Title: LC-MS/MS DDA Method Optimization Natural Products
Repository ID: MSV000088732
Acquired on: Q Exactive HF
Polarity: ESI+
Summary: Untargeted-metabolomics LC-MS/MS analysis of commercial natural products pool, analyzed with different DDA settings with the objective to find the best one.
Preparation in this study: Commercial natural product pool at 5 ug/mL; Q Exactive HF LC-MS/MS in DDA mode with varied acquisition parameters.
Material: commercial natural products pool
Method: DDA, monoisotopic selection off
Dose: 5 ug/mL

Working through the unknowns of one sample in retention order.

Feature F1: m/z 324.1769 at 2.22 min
163.1078	100	C6H15N2O3+
162.0761	31	C6H12NO4+
144.0655	17	C6H10NO3+
102.0556	15	C4H8NO2+
145.0972	9	C6H13N2O2+
115.0394	8	C5H7O3+
84.0450	7	C4H6NO+
205.1189	5	C8H17N2O4+
Call: Likely formula C12H25N3O7 ([M+H]+, ion C12H26N3O7+). Likely class: Organooxygen compounds.
Possible structures for C12H25N3O7 [M+H]+ (probability): 4-O-(6-Amino-6-deoxy-glucopyranosyl)-2-deoxy-streptamine, NCC1OC(OC2C(N)CC(N)C(O)C2O)C(O)C(O)C1O (0.27) | Paromamine, NC1CC(N)C(OC2OC(CO)C(O)C(O)C2N)C(O)C1O (0.21) | Tobramycin, fragment AB or degraded, NC1CC(N)C(OC2OC(CO)C(O)C(N)C2O)C(O)C1O (0.10) | something else (0.42)

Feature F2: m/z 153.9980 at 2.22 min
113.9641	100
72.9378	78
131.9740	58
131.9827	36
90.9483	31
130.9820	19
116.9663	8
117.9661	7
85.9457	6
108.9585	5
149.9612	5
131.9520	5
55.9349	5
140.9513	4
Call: Reads as inorganic or metal-containing ion.

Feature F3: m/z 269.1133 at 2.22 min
137.0428	100
134.0814	78	C5H12NO3+
136.0394	78	C7H6NO2+
135.0850	55
116.0710	41	C5H10NO2+
117.0746	28
74.0606	26	C3H8NO+
56.0502	15	C3H6N+
155.0538	13
154.0503	8	C7H8NO3+
57.0537	7
75.0641	7
127.0581	5
220.7475	5
102.0553	4	C4H8NO2+
Call: Likely formula C12H16N2O5 ([M+H]+, ion C12H17N2O5+). A better scan would help confirm this.
Possible structures for C12H16N2O5 [M+H]+ (probability): COC(=O)C(NC(=O)c1cccc(N)c1O)C(C)O (in silico) (0.18) | something else (0.82)
